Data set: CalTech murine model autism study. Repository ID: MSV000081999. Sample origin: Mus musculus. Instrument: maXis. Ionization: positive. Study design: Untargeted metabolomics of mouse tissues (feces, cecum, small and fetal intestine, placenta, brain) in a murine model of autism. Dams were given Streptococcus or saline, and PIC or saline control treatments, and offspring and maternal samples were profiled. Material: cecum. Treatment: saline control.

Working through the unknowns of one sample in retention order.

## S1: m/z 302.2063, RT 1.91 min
- top, >70%: 86.096 [C5H12N+]
- high, 30-70%: 143.117 [C7H15N2O+ loss of C7H13NO3]	171.112 [C8H15N2O2+ loss of C6H13NO2]	157.134 [C8H17N2O+ loss of C6H11NO3]	185.129 [C9H17N2O2+ loss of C5H11NO2]
- mid, 10-30%: 129.102 [C6H13N2O+ loss of C8H15NO3]	132.103	84.082	130.062 [C4H8N3O2+ loss of C10H20O2]	147.116	300.155	120.078	158.136	285.119	200.141	186.091	204.134 [C8H18N3O3+ loss of C6H10O]	215.133	88.041	201.126 [C12H15N3+•]	144.101	147.050
- low, <10%: 199.177	300.127	187.099	195.095	259.763	283.098
ID: C14H28N3O4+; most likely C14H27N3O4 as [M+H]+. No structure assigned. This scan alone may not settle the call.
Structure candidates for C14H27N3O4 [M+H]+, most likely first: Ala-Leu-Val, CC(C)CC(NC(=O)C(C)N)C(=O)NC(C(=O)O)C(C)C: 0.16 | Ala-Ile-Val, CCC(C)C(NC(=O)C(C)N)C(=O)NC(C(=O)O)C(C)C: 0.08 | Ala-Val-Leu, CC(C)CC(NC(=O)C(NC(=O)C(C)N)C(C)C)C(=O)O: 0.03 | something else: 0.73

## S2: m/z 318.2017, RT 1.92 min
- top, >70%: 86.097 [C5H12N+]
- high, 30-70%: 227.175 [C12H23N2O2+ loss of C2H5NO3]	159.113 [C7H15N2O2+ loss of C7H13NO3]	199.181 [C11H23N2O+ loss of C3H5NO4]
- mid, 10-30%: 187.109	201.123 [C9H17N2O3+ loss of C5H11NO2]	173.131	203.142 [C12H17N3+•]	228.179	318.203 [C14H28N3O5+ precursor]	316.222	120.081 [C8H10N+ loss of C6H18N2O5]	132.103 [C6H14NO2+ loss of C8H14N2O3]
- low, <10%: 129.099	219.111	316.146	188.111	316.119	150.060	157.134 [C8H17N2O+ loss of C6H11NO4]	143.115	316.181	128.111	195.091	147.113 [C6H15N2O2+ loss of C8H13NO3]	197.079	253.123	116.070 [C5H10NO2+]
ID: Ion formula probably C14H28N3O5+. This scan alone may not settle the call.

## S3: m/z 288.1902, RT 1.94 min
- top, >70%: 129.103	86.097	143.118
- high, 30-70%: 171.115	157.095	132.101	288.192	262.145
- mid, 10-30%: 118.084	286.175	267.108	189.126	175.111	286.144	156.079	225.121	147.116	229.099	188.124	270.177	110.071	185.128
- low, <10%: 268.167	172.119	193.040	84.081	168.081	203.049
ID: Ion formula probably C13H26N3O4+. This scan alone may not settle the call.

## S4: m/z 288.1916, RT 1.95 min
- top, >70%: 129.102 [C6H13N2O+ loss of C7H13NO3]
- high, 30-70%: 86.096 [C5H12N+]	143.119	157.095
- mid, 10-30%: 288.190 [C13H26N3O4+ precursor]	171.113 [C8H15N2O2+ loss of C5H11NO2]	84.081 [C5H10N+]	158.099	120.085	186.091	175.115	267.110	262.147	129.074	132.103 [C6H14NO2+ loss of C7H12N2O2]
- low, <10%: 118.087 [C5H12NO2+ loss of C8H14N2O2]	116.070 [C5H10NO2+ loss of C8H16N2O2]	270.177	130.100	171.092 [C11H11N2+ loss of C2H15NO4]	130.085	229.121	286.139	172.115	144.080 [C10H10N+ loss of C3H16N2O4]	255.070	272.113	261.203
ID: C13H26N3O4+; most likely C13H25N3O4 as [M+H]+. No structure assigned. This scan alone may not settle the call.
Structure candidates for C13H25N3O4 [M+H]+, most likely first: Gly-Val-Ile, CCC(C)C(NC(=O)C(NC(=O)CN)C(C)C)C(=O)O: 0.12 | Gly-Val-Leu, CC(C)CC(NC(=O)C(NC(=O)CN)C(C)C)C(=O)O: 0.09 | something else: 0.79

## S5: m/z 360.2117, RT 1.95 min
- top, >70%: 86.097 [C5H12N+]	358.705
- high, 30-70%: 215.139 [C10H19N2O3+ loss of C6H11NO3]	243.137 [C14H17N3O+•]	341.177	118.087 [C5H12NO2+]	197.128 [C10H17N2O2+ loss of C6H13NO4]
- mid, 10-30%: 242.150 [C11H20N3O3+ loss of C5H10O3]	358.207	358.139	229.120	309.169 [C15H23N3O4+•]	147.116	228.132	342.187	231.171 [C11H23N2O3+ loss of C5H7NO3]	201.126	132.101 [C6H14NO2+]	216.141	84.082 [C5H10N+]	244.163	129.102 [C6H13N2O+]	183.112 [C9H15N2O2+ loss of C7H15NO4]	130.090	120.079	116.070 [C5H10NO2+]	84.046	103.039 [C4H7O3+]
ID: Ion formula probably C16H30N3O6+. This scan alone may not settle the call.
Structure candidates for C16H29N3O6 [M+H]+, most likely first: Leu-Glu-Val, CC(C)CC(N)C(=O)NC(CCC(=O)O)C(=O)NC(C(=O)O)C(C)C: 0.10 | Ile-Glu-Val, CCC(C)C(N)C(=O)NC(CCC(=O)O)C(=O)NC(C(=O)O)C(C)C: 0.10 | Val-Glu-Ile, CCC(C)C(NC(=O)C(CCC(=O)O)NC(=O)C(N)C(C)C)C(=O)O: 0.06 | Val-Glu-Leu, CC(C)CC(NC(=O)C(CCC(=O)O)NC(=O)C(N)C(C)C)C(=O)O: 0.05 | something else: 0.69

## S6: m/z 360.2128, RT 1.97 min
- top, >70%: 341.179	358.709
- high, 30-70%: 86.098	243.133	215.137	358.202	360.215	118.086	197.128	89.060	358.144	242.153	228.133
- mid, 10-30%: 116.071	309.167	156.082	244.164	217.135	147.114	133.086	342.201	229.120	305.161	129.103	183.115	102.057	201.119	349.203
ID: Ion formula probably C16H30N3O6+.

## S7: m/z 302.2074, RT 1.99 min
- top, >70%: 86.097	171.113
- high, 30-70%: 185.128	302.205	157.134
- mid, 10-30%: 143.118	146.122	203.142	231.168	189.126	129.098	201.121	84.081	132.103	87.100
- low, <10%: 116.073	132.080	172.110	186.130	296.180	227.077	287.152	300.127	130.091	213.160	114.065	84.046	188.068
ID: Low-mass fragments fit 171.113 C8H15N2O2+, 157.134 C8H17N2O+, 143.118 C7H15N2O+, 84.081 C5H10N+. Formula: undetermined. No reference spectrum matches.

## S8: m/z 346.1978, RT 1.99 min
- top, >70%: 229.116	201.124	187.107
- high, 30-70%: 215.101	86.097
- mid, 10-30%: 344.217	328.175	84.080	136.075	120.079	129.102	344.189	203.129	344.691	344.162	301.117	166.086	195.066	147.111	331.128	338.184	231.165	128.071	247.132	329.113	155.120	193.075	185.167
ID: Low-mass fragments fit 129.102 C6H13N2O+, 128.071 C6H10NO2+, 86.097 C5H12N+, 84.080 C5H10N+. Often a marker: 86.097 (leucine or isoleucine immonium), 84.080 (lysine or pipecolate immonium); isomers are possible. Formula: undetermined. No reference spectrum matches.

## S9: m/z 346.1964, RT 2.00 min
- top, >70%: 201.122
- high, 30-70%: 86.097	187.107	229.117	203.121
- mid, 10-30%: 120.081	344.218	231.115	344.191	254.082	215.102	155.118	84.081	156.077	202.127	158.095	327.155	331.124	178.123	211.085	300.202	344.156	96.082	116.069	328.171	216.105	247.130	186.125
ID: Low-mass fragments fit 156.077 C6H10N3O2+, 155.118 C8H15N2O+, 120.081 C8H10N+, 84.081 C5H10N+. Often a marker: 120.081 (phenylalanine immonium), 84.081 (lysine or pipecolate immonium); isomers are possible. Formula: undetermined. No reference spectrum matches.

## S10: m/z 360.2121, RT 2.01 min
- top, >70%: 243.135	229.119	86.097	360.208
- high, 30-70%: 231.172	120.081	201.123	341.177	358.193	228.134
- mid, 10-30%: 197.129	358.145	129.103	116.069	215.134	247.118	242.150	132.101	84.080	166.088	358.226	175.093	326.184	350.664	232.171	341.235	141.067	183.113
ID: Low-mass fragments fit 120.081 C8H10N+, 86.097 C5H12N+. Often a marker: 120.081 (phenylalanine immonium), 86.097 (leucine or isoleucine immonium); isomers are possible. Ranked ion formulas (unconfirmed): C16H30N3O6+ 0.22. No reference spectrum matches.

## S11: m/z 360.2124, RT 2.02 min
- top, >70%: 360.211 [C16H30N3O6+ precursor]
- high, 30-70%: 86.097 [C5H12N+]	229.118 [C10H17N2O4+ loss of C6H13NO2]	243.133 [C11H19N2O4+ loss of C5H11NO2]
- mid, 10-30%: 231.171 [C11H23N2O3+ loss of C5H7NO3]	201.122	358.195	120.081 [C8H10N+]	116.072	358.222	102.055 [C4H8NO2+]	129.103	228.130	197.132 [C15H17+ loss of CH13N3O6]
- low, <10%: 132.103 [C6H14NO2+]	261.142	285.135	247.127	213.164	342.196	118.086 [C5H12NO2+]	230.119	358.139	358.687	130.051	84.082 [C5H10N+]	147.112 [C6H15N2O2+]	263.139 [C14H19N2O3+ loss of C2H11NO3]
ID: C16H30N3O6+; most likely C16H29N3O6 as [M+H]+. No structure assigned.

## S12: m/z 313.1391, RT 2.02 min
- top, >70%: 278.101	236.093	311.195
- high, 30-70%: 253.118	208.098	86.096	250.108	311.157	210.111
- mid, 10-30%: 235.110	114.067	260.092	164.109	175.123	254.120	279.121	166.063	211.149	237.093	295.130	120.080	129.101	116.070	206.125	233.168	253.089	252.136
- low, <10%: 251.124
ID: Ion formula probably C14H21N2O6+.

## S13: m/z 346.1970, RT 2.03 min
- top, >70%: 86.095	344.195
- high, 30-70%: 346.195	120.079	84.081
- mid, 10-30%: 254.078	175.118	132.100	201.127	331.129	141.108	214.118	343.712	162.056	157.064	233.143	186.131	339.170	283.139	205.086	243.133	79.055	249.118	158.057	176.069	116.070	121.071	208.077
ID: Low-mass fragments fit 116.070 C5H10NO2+, 84.081 C5H10N+. Often a marker: 84.081 (lysine or pipecolate immonium); isomers are possible. Formula: undetermined. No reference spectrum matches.

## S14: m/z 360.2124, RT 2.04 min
- top, >70%: 360.211 [C16H30N3O6+ precursor]	229.118 [C10H17N2O4+ loss of C6H13NO2]	243.135 [C11H19N2O4+ loss of C5H11NO2]
- high, 30-70%: 86.097 [C5H12N+]	201.124 [C9H17N2O3+ loss of C7H13NO3]
- mid, 10-30%: 358.206	213.160 [C11H21N2O2+ loss of C5H9NO4]	116.070 [C5H10NO2+]	261.148 [C14H19N3O2+•]	197.130	132.102 [C6H14NO2+]	110.071 [C5H8N3+]	183.117 [C14H15+ loss of C2H15N3O6]	171.097	189.126 [C11H15N3+•]	185.165 [C10H21N2O+ loss of C6H9NO5]	231.168	341.174
- low, <10%: 230.117 [C14H16NO2+ loss of C2H14N2O4]	171.111	229.151	340.164	231.130	87.100	215.140 [C10H19N2O3+ loss of C6H11NO3]	244.135	157.130	155.117 [C8H15N2O+]
ID: C16H30N3O6+; most likely C16H29N3O6 as [M+H]+. No structure assigned.

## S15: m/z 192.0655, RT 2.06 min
- top, >70%: 146.060 [C9H8NO+ loss of CH2O2]
- high, 30-70%: 192.066 [C10H10NO3+ precursor]
- mid, 10-30%: 128.050 [C9H6N+ loss of CH2O2 + H2O]
- low, <10%: 174.056	147.064	118.066 [C8H8N+ loss of C2H2O3]	132.045	156.071	116.972	149.954
ID: Likely (2-oxo-2,3-dihydro-1H-indol-3-yl)acetic acid, O=C(O)CC1C(O)=Nc2ccccc21 (C10H9NO3, [M+H]+).
Structure candidates for C10H9NO3 [M+H]+, most likely first: (2-oxo-2,3-dihydro-1H-indol-3-yl)acetic acid, O=C(O)CC1C(O)=Nc2ccccc21: 0.78 | 4-hydroxy-1,2-dihydroquinoline-2-carboxylic acid, O=C(O)C1C=C(O)c2ccccc2N1: 0.03 | something else: 0.19
